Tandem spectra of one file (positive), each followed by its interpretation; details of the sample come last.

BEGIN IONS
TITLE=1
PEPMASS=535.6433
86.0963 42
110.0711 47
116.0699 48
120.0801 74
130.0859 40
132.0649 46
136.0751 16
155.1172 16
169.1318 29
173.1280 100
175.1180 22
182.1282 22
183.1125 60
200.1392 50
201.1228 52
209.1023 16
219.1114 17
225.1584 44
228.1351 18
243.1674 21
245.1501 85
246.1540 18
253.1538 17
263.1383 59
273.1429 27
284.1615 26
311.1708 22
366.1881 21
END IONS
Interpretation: Fragments with one fitting formula: 132.0649 C5H10NO3+, 116.0699 C5H10NO2+, 86.0963 C5H12N+. Possible markers: 86.0963 (leucine or isoleucine immonium). It comes off at 219 s.

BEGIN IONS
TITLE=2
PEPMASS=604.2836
86.0962 66 C5H12N+
110.0713 16 C5H8N3+
116.0712 23 C5H10NO2+
120.0804 100 C8H10N+
136.0747 41 C8H10NO+
137.0779 16
143.1177 15 C7H15N2O+
159.0917 15 C10H11N2+
165.1017 39 C9H13N2O+
166.0865 15 C9H12NO2+
172.1155 22
187.1424 32
197.1270 16 C10H17N2O2+
200.0931 19
201.1245 20 C9H17N2O3+
213.0899 19 C14H13O2+
213.1593 15 C11H21N2O2+
215.1370 37
217.1355 46
229.1185 21 C10H17N2O4+
231.0997 17 C14H15O3+
233.1649 19 C14H21N2O+
243.1357 25
263.1385 51 C14H19N2O3+
276.1321 24
332.0939 37
339.1689 15
489.2722 27 C30H37N2O4+
END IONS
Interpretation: Tentative composition C32H38N5O7+. This scan alone may not settle the call. It comes off at 225 s.
Chance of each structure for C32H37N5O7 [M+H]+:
  NC(=O)CCC(NC(=O)C(N)Cc1ccccc1)C(=O)NC(Cc1ccc(O)cc1)C(=O)NC(Cc1ccccc1)C(=O)O (in silico), p=12%
  other, p=88%

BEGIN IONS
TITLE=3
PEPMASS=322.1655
86.0979 4
105.0698 3
108.0797 6 C7H10N+
109.0641 4 C7H9O+
110.0701 4
120.0811 4
121.0616 3
123.0789 7 C8H11O+
124.0820 2
126.0921 3
134.1014 2
136.0755 4 C8H10NO+
137.0600 4
137.0975 3
147.0449 5 C9H7O2+
150.0902 10 C9H12NO+
151.0754 100 C9H11O2+
152.0771 12
168.0987 5
172.1136 4
175.1136 5
184.0980 4 C9H14NO3+
191.1096 4
199.0856 2
203.1042 4
204.1079 3
229.1232 6 C15H17O2+ (loss of C2H7NO3)
247.1315 7 C15H19O3+ (loss of C2H5NO2)
END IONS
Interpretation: Ion C17H24NO5+, likely [M+H]+ of C17H23NO5; structure open. It comes off at 245 s.
Chance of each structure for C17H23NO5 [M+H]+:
  Cc1c(O)cc2c(c1C)OC(C)(CCC(=O)NCC(=O)O)CC2 (in silico), p=20%
  other, p=80%

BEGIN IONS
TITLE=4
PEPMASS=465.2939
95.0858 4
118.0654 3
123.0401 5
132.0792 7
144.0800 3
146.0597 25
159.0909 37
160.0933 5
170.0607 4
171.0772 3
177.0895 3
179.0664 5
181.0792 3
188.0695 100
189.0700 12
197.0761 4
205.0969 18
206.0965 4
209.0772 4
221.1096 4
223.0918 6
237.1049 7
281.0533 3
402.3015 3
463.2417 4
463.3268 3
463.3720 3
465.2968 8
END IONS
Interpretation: Ion formula C28H42NaO4+; adduct and structure open. Another ion of the same compound would help confirm this. Some main peaks are unassigned, so the spectrum may be mixed. It comes off at 468 s.

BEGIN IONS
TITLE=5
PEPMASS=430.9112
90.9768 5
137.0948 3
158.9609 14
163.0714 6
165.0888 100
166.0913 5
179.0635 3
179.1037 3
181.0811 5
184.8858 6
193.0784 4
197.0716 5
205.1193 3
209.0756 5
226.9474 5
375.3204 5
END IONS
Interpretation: Reads as salt cluster ion (C6O6F9Na4+). It comes off at 530 s.

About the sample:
Sample origin: Mus musculus
Acquired on: maXis
Preparation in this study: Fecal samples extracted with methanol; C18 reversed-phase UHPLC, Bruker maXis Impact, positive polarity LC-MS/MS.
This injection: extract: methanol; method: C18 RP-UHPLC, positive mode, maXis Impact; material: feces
Data set: SEED Mouse Fecal
Accession: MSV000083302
